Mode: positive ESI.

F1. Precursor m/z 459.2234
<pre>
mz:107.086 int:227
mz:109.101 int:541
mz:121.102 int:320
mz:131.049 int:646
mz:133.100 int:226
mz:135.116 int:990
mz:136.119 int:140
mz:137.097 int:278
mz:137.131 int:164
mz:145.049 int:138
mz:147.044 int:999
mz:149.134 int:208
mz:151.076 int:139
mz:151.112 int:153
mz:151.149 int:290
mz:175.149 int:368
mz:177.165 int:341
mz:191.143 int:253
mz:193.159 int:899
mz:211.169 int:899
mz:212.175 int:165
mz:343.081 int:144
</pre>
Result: Likely formula C22H34O10 ([M+H]+, ion C22H35O10+). Eluted at 264 s.
Peak formulas, by exact mass: 107.086: C8H11+; 109.101: C8H13+; 121.102: C9H13+; 131.049: C9H7O+; 133.100: C10H13+; 135.116: C10H15+; 137.097: C9H13O+; 145.049: C6H9O4+; 147.044: C9H7O2+; 151.076: C9H11O2+; 151.112: C10H15O+; 151.149: C11H19+; 175.149: C13H19+; 177.165: C13H21+; 191.143: C13H19O+; 193.159: C13H21O+; 211.169: C13H23O2+

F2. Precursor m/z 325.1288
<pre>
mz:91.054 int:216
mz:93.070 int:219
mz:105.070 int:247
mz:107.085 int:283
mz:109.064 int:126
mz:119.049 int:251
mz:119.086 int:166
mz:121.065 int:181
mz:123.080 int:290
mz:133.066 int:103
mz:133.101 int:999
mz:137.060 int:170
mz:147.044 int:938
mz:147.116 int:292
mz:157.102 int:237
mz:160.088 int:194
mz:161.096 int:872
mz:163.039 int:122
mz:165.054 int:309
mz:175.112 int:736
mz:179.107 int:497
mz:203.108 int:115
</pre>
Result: Likely formula C16H20O7 ([M+H]+, ion C16H21O7+). Eluted at 249 s.
Peak formulas, by exact mass: 91.054: C7H7+; 93.070: C7H9+; 105.070: C8H9+; 107.085: C8H11+; 109.064: C7H9O+; 119.049: C8H7O+; 119.086: C9H11+; 121.065: C8H9O+; 123.080: C8H11O+; 133.101: C10H13+; 137.060: C8H9O2+; 147.044: C9H7O2+; 147.116: C11H15+; 160.088: C11H12O+•; 161.096: C11H13O+; 163.039: C9H7O3+; 165.054: C9H9O3+; 175.112: C12H15O+; 179.107: C11H15O2+

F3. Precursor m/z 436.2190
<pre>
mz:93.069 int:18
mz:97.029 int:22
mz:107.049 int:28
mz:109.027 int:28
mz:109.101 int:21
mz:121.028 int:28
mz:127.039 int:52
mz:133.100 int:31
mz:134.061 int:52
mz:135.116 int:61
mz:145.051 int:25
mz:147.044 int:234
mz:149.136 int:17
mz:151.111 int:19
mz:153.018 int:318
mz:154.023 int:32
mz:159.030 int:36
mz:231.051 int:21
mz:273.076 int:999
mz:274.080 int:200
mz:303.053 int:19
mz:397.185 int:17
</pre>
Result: Composition C19H34NO10+; not identified further. Another ion of the same compound would help confirm this. Much of the strong signal is not assigned to this ion. Eluted at 236 s.

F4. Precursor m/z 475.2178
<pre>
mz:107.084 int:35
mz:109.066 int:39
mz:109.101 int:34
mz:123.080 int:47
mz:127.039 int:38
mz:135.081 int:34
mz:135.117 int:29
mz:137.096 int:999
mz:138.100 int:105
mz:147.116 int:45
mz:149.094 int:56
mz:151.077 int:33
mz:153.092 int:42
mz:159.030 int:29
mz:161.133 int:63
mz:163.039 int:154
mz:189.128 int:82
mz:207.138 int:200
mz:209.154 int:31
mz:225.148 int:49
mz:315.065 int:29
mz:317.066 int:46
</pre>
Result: Likely formula C22H34O11 ([M+H]+, ion C22H35O11+). Eluted at 235 s.
Peak formulas, by exact mass: 123.080: C8H11O+; 137.096: C9H13O+; 147.116: C11H15+; 161.133: C12H17+; 163.039: C9H7O3+; 189.128: C13H17O+; 207.138: C13H19O2+; 225.148: C13H21O3+

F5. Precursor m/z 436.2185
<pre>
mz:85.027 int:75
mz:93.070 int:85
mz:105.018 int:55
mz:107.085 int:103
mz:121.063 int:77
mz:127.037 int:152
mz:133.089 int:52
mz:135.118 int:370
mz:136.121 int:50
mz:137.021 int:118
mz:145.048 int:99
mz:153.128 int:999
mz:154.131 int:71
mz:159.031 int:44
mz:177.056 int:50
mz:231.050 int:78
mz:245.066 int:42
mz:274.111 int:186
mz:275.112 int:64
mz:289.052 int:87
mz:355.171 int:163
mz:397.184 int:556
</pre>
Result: Likely formula C19H30O10 ([M+NH4]+, ion C19H34NO10+). Eluted at 258 s.

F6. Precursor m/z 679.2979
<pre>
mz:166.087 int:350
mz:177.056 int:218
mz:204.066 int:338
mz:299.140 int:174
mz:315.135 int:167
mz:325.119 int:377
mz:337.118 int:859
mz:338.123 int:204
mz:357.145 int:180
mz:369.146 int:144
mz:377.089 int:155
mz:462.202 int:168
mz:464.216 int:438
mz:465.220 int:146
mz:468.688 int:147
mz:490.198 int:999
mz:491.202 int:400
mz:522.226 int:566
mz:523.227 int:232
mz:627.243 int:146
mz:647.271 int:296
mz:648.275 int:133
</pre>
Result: [M+H]+ of C35H42N4O10; best candidate, uncertain: Hv-NCC-1, COC(=O)C1C(=O)c2c([nH]c(Cc3[nH]c(C=O)c(C)c3CCO)c2C)C1c1[nH]c(CC2NC(=O)C(C(O)CO)=C2C)c(C)c1CCC(=O)O. Class: Tetrapyrroles and derivatives. Eluted at 259 s.
Chance of each structure for C35H42N4O10 [M+H]+: 0.67 Hv-NCC-1, COC(=O)C1C(=O)c2c([nH]c(Cc3[nH]c(C=O)c(C)c3CCO)c2C)C1c1[nH]c(CC2NC(=O)C(C(O)CO)=C2C)c(C)c1CCC(=O)O; 0.33 none of these
Peak formulas, by exact mass: 166.087: C9H12NO2+; 204.066: C11H10NO3+; 299.140: C17H19N2O3+; 315.135: C17H19N2O4+; 325.119: C18H17N2O4+; 337.118: C19H17N2O4+; 357.145: C19H21N2O5+; 369.146: C23H19N3O2+•; 377.089: C19H13N4O5+; 462.202: C26H28N3O5+; 464.216: C26H30N3O5+; 490.198: C27H28N3O6+; 522.226: C33H32NO5+; 627.243: C34H35N4O8+; 647.271: C34H39N4O9+

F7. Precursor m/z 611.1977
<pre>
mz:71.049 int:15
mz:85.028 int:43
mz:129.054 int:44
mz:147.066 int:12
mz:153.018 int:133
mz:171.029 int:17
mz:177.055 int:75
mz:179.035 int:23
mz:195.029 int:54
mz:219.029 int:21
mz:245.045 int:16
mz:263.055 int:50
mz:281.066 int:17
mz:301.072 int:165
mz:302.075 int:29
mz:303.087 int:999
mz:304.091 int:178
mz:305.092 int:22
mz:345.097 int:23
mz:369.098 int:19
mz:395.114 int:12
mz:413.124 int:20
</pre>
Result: Tentatively Hesperidin, COc1ccc(C2CC(=O)c3c(O)cc(OC4OC(COC5OC(C)C(O)C(O)C5O)C(O)C(O)C4O)cc3O2)cc1O or a related isomer (C28H34O15, [M+H]+). Class: Flavonoids. Eluted at 244 s.
Chance of each structure for C28H34O15 [M+H]+: 0.52 Hesperidin, COc1ccc(C2CC(=O)c3c(O)cc(OC4OC(COC5OC(C)C(O)C(O)C5O)C(O)C(O)C4O)cc3O2)cc1O; 0.15 Neohesperidin, COc1ccc(C2CC(=O)c3c(O)cc(OC4OC(CO)C(O)C(O)C4OC4OC(C)C(O)C(O)C4O)cc3O2)cc1O; 0.33 none of these
Peak formulas, by exact mass: 85.028: C4H5O2+; 129.054: C6H9O3+; 153.018: C7H5O4+; 177.055: C10H9O3+; 195.029: C9H7O5+; 263.055: C13H11O6+; 301.072: C16H13O6+; 303.087: C16H15O6+

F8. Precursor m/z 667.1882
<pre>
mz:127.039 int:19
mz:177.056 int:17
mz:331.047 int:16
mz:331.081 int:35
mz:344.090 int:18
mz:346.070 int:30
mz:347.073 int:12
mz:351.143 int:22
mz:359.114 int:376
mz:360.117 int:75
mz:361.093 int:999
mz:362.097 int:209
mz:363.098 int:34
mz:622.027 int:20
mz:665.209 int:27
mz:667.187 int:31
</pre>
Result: Tentatively COc1cc(-c2cc(=O)c3c(O)c(OC)c(O)c(OC)c3o2)ccc1OC1OC(COC(=O)CC(C)(O)CC(=O)O)C(O)C(O)C1O or a related isomer (C30H34O17, [M+H]+). Eluted at 269 s.
Chance of each structure for C30H34O17 [M+H]+: 0.13 COc1cc(-c2cc(=O)c3c(O)c(OC)c(OC4OC(COC(=O)CC(C)(O)CC(=O)O)C(O)C(O)C4O)c(OC)c3o2)ccc1O; 0.09 COc1cc(-c2cc(=O)c3c(O)c(OC)c(O)c(OC)c3o2)ccc1OC1OC(COC(=O)CC(C)(O)CC(=O)O)C(O)C(O)C1O; 0.07 COc1cc(-c2cc(=O)c3c(O)c(OC)c(OC4OC(COC(=O)CC(C)(O)CC(=O)O)C(O)C(O)C4O)cc3o2)cc(OC)c1O (in silico); 0.71 none of these
Peak formulas, by exact mass: 359.114: C19H19O7+; 361.093: C18H17O8+; 667.187: precursor

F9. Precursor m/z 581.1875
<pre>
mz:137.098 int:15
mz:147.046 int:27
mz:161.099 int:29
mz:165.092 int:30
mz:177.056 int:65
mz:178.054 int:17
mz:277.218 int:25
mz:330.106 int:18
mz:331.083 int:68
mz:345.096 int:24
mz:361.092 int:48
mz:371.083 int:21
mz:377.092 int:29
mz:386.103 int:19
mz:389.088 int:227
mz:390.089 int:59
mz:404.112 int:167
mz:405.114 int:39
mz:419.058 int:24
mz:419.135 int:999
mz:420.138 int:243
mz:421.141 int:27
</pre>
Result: Tentatively COc1ccc(-c2oc3c(OC)c(OC)c(OC)c(OC)c3c(=O)c2OC2OC(CO)C(O)C(O)C2O)cc1OC or a related isomer (C27H32O14, [M+H]+). Eluted at 272 s.
Chance of each structure for C27H32O14 [M+H]+: 0.11 COc1ccc(-c2oc3c(OC)c(OC)c(OC)c(OC)c3c(=O)c2OC2OC(CO)C(O)C(O)C2O)cc1OC; 0.89 none of these
Peak formulas, by exact mass: 361.092: C18H17O8+; 389.088: C19H17O9+; 419.135: C21H23O9+

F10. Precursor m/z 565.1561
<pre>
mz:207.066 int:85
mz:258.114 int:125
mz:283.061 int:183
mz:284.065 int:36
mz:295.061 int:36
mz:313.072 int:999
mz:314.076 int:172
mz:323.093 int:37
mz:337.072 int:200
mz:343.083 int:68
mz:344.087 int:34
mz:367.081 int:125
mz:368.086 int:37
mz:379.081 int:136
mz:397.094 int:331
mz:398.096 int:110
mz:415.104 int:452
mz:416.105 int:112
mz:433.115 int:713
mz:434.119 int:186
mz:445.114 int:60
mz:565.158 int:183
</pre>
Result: Composition C26H29O14+; not identified further. This scan alone may not settle the call. Eluted at 224 s.

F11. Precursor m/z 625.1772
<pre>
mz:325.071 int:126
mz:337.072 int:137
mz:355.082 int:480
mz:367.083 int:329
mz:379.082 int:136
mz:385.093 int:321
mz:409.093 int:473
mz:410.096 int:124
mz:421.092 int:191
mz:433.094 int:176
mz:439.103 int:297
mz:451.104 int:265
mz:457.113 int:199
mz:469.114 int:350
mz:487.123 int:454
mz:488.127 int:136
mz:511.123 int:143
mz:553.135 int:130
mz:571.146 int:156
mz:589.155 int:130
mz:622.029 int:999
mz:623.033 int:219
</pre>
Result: Composition C28H33O16+; not identified further. Eluted at 210 s.

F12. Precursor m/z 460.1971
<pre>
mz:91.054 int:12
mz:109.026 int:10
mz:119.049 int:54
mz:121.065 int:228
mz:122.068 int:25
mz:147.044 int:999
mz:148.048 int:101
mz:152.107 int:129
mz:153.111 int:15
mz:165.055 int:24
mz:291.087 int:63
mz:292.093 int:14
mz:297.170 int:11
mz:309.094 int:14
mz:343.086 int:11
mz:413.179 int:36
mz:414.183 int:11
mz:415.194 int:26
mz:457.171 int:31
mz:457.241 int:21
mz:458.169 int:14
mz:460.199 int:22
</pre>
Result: Likely formula C24H29NO8 ([M+H]+, ion C24H30NO8+). Eluted at 216 s.
Chance of each structure for C24H29NO8 [M+H]+: 0.13 CNCCc1ccc(OC2OC(COC(=O)C=Cc3ccc(O)cc3)C(O)C(O)C2O)cc1 (in silico); 0.03 CNCCc1ccc(OC2OC(CO)C(O)C(O)C2OC(=O)C=Cc2ccc(O)cc2)cc1 (in silico); 0.84 none of these
Peak formulas, by exact mass: 119.049: C8H7O+; 121.065: C8H9O+; 147.044: C9H7O2+; 152.107: C9H14NO+; 291.087: C15H15O6+; 460.199: precursor

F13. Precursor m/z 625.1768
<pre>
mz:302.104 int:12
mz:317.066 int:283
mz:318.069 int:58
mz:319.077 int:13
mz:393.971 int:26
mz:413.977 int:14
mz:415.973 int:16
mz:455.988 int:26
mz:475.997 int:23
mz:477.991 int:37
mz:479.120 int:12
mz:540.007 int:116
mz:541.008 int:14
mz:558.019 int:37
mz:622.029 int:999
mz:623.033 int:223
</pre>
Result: Composition C28H33O16+; not identified further. Much of the strong signal is not assigned to this ion. Eluted at 242 s.

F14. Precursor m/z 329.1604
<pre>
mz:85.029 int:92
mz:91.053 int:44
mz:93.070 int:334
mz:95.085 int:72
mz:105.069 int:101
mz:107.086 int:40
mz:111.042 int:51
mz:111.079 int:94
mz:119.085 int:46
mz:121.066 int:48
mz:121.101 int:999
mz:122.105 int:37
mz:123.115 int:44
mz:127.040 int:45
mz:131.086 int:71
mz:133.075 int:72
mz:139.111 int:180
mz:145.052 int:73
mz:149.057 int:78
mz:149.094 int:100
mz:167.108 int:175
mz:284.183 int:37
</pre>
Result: Tentative composition C16H25O7+. This spectrum alone may not be enough to confirm it. Eluted at 211 s.
Chance of each structure for C16H24O7 [M+H]+: 0.20 Rhododendrin, CC(CCc1ccc(O)cc1)OC1OC(CO)C(O)C(O)C1O; 0.05 CC(O)CCc1ccc(OC2OC(CO)C(O)C(O)C2O)cc1; 0.75 none of these
Peak formulas, by exact mass: 93.070: C7H9+; 95.085: C7H11+; 105.069: C8H9+; 107.086: C8H11+; 119.085: C9H11+; 121.101: C9H13+; 131.086: C10H11+; 167.108: C10H15O2+

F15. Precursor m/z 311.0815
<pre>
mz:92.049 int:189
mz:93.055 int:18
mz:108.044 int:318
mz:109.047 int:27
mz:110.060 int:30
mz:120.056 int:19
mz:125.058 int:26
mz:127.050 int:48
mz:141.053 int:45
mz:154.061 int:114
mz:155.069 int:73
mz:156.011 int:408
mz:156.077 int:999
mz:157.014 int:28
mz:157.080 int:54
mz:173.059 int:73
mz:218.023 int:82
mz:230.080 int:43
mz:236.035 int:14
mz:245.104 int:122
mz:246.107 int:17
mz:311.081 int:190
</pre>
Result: [M+H]+ of C12H14N4O4S, probably Sulfadimethoxine, COc1cc(NS(=O)(=O)c2ccc(N)cc2)nc(OC)n1. Class: Benzene and substituted derivatives. Eluted at 262 s.
Chance of each structure for C12H14N4O4S [M+H]+: 0.79 Sulfadimethoxine, COc1cc(NS(=O)(=O)c2ccc(N)cc2)nc(OC)n1; 0.09 sulphamoprine, COc1cc(OC)nc(NS(=O)(=O)c2ccc(N)cc2)n1; 0.05 Sulfadoxine, COc1ncnc(NS(=O)(=O)c2ccc(N)cc2)c1OC; 0.07 none of these
Peak formulas, by exact mass: 92.049: C6H6N+; 108.044: C6H6NO+; 127.050: C5H7N2O2+; 154.061: C6H8N3O2+; 156.011: C6H6NO2S+; 156.077: C6H10N3O2+; 218.023: C6H8N3O4S+; 245.104: C12H13N4O2+; 311.081: precursor

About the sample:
Source given for the study: food metagenome
Instrument: maXis
Method: dilution 1x
Extract: ethanol
Study: GFOP - Food - Plate16 fruit/veg
